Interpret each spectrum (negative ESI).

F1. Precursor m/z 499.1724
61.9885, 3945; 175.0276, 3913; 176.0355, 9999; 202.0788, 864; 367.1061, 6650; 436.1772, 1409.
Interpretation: Tentative formulas, best first: C25H27N2O9- (score 0.79, explains 100%). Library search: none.

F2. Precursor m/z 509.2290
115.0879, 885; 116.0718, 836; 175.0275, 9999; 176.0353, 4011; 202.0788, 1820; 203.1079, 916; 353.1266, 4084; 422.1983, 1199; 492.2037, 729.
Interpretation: Small ions: 116.0718 C5H10NO2-, 115.0879 C5H11N2O-. Tentative formulas, best first: C28H33N2O7- (score 0.84, explains 100%). The first would be C28H34N2O7 as [M-H]-. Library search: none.

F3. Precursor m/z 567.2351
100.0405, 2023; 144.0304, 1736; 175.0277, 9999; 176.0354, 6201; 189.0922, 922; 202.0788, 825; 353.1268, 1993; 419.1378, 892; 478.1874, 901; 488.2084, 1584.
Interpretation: Small ions: 144.0304 C5H6NO4-, 100.0405 C4H6NO2-. Tentative formulas, best first: C30H35N2O9- (score 0.76, explains 100%). The first would be C30H36N2O9 as [M-H]-. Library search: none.

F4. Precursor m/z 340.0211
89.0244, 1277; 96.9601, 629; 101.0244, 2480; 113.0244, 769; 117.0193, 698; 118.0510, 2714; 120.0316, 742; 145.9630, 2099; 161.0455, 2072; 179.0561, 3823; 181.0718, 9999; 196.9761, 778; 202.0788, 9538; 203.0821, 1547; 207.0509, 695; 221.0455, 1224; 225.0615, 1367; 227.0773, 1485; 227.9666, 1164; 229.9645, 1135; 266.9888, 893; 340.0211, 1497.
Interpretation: The ion is C14H11O8S-. The selected precursor is its M+1 isotope peak.

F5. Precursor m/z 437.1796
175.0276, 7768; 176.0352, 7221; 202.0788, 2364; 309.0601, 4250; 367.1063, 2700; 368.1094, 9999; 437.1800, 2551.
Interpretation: C25H26NO6-; most likely C25H27NO6 as [M-H]-. No structure assigned. The selected precursor is its M+1 isotope peak. Estimated probability 0.77.

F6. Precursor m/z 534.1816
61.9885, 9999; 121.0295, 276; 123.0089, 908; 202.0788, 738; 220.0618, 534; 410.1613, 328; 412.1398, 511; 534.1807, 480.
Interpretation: Tentative formulas, best first: C26H34NO7P2- (score 0.69, explains 100%); C26H32NO9S- (score 0.08, explains 100%). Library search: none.

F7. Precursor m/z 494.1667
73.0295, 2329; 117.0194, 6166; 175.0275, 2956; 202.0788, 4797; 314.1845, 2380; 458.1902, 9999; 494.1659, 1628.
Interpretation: Losses from the precursor: HCl to 458.1902. Small ions: 117.0194 C4H5O4-, 73.0295 C3H5O2-. No formula scored well. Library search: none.

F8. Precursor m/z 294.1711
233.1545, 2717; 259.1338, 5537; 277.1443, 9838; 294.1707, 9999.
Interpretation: Losses from the precursor: NH3 to 277.1443, H2O + NH3 to 259.1338. C16H24NO4-; most likely C16H25NO4 as [M-H]-. No structure assigned. Estimated probability 0.89.
Possible structures for C16H25NO4 [M-H]- (probability): CCC(CCCc1cc(O)ccc1O)CC(CN)C(=O)O: 0.08; CCC(CCCc1cccc(O)c1O)CC(CN)C(=O)O: 0.04; CCC(CCCc1ccc(O)c(O)c1)CC(CN)C(=O)O: 0.04; other: 0.84

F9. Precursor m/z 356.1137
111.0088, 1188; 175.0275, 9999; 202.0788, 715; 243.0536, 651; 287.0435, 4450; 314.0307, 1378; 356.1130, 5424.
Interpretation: Small ions: 111.0088 C5H3O3-. Tentative formulas, best first: C19H18NO6- (score 0.86, explains 87%). The first would be C19H19NO6 as [M-H]-. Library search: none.

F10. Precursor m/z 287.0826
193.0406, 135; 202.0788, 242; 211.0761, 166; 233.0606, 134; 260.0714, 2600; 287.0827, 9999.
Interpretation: Losses from the precursor: HCN to 260.0714. Tentatively Xantocillin, [C-]#[N+]C(=Cc1ccc(O)cc1)C(=Cc1ccc(O)cc1)[N+]#[C-] (C18H12N2O2, [M-H]-). Estimated probability 0.56.
Possible structures for C18H12N2O2 [M-H]- (probability): Xantocillin, [C-]#[N+]C(=Cc1ccc(O)cc1)C(=Cc1ccc(O)cc1)[N+]#[C-]: 0.56; Epurpurin C, N#CC(=Cc1ccc(O)cc1)C(C#N)=Cc1ccc(O)cc1: 0.21; other: 0.23

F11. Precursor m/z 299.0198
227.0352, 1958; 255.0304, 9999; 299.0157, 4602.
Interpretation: Losses from the precursor: CO2 to 255.0304. C15H7O7-; most likely C15H8O7 as [M-H]-. No structure assigned. Class: Anthracenes. Estimated probability 0.94.

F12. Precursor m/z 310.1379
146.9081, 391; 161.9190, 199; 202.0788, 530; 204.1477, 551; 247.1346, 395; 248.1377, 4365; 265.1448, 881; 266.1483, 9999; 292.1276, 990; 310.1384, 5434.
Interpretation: Losses from the precursor: CO2 to 266.1483. The ion is C16H21O6-. The selected precursor is its M+1 isotope peak.

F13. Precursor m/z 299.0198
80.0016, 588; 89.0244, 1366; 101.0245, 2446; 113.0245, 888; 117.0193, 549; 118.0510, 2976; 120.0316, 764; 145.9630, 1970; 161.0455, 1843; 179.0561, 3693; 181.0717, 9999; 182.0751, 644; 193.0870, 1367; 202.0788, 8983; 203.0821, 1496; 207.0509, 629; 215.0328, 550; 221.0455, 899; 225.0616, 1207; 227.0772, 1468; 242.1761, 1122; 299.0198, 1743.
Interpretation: The ion is C15H7O7-. This scan alone may not settle the call. Much of the strong signal is not assigned to this ion.

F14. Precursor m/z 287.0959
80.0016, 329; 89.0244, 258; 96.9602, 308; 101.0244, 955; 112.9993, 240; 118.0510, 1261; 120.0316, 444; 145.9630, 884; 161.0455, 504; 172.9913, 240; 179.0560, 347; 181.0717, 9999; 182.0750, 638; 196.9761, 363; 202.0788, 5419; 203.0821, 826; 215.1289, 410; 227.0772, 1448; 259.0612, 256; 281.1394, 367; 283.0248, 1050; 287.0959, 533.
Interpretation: Tentative composition C13H19O5S-. This scan alone may not settle the call. Much of the strong signal is not assigned to this ion.

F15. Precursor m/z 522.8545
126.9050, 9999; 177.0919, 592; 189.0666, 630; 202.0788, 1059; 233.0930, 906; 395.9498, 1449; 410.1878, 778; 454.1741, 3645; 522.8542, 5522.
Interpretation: Reads as inorganic or metal-containing ion. Estimated probability 0.80.

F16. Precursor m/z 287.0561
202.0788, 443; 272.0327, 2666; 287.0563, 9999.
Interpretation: The ion is C15H11O6-. Another ion of the same compound would help confirm this. Estimated probability 0.97.

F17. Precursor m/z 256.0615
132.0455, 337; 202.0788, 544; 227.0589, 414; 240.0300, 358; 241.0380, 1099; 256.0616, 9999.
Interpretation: C14H10NO4-; most likely C14H11NO4 as [M-H]-. No structure assigned. Estimated probability 0.83.
Possible structures for C14H11NO4 [M-H]- (probability): 1,3-dihydroxy-5-methoxy-10H-acridin-9-one, COc1cccc2c(=O)c3c(O)cc(O)cc3[nH]c12: 0.27; CC1C=CNC2=C1C(=O)c1c(O)ccc(O)c1C2=O: 0.05; 1,8-dihydroxy-4-methoxy-10H-acridin-9-one, COc1ccc(O)c2c(=O)c3c(O)cccc3[nH]c12: 0.05; other: 0.63

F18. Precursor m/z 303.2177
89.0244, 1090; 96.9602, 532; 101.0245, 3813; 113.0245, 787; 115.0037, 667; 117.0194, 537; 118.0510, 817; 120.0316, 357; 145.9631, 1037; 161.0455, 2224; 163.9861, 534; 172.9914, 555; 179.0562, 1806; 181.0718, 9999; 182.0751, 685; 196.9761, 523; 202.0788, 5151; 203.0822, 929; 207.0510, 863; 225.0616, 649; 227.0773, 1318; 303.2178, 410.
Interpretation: Tentative composition C16H31O5-. Much of the strong signal is not assigned to this ion.

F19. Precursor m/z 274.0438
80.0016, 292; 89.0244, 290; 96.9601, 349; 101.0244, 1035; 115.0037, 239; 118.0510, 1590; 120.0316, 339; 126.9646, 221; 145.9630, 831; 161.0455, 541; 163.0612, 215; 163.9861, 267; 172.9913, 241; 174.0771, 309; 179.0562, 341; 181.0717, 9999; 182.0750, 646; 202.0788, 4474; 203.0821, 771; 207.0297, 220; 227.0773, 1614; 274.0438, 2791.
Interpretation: The ion is C14H9O6-. The selected precursor is its M+1 isotope peak.

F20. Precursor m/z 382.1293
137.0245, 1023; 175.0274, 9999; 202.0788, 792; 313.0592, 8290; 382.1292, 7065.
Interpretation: C21H20NO6-; most likely C21H21NO6 as [M-H]-. No structure assigned. Estimated probability 0.73.

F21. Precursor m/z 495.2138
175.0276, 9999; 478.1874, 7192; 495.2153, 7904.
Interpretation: Losses from the precursor: NH3 to 478.1874. Tentative composition C27H31N2O7-. Estimated probability 0.81.

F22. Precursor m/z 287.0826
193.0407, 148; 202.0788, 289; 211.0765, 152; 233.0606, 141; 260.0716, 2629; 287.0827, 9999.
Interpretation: Losses from the precursor: HCN to 260.0716. Tentatively Xantocillin, [C-]#[N+]C(=Cc1ccc(O)cc1)C(=Cc1ccc(O)cc1)[N+]#[C-] (C18H12N2O2, [M-H]-). Estimated probability 0.56.
Possible structures for C18H12N2O2 [M-H]- (probability): Xantocillin, [C-]#[N+]C(=Cc1ccc(O)cc1)C(=Cc1ccc(O)cc1)[N+]#[C-]: 0.56; Epurpurin C, N#CC(=Cc1ccc(O)cc1)C(C#N)=Cc1ccc(O)cc1: 0.21; other: 0.23
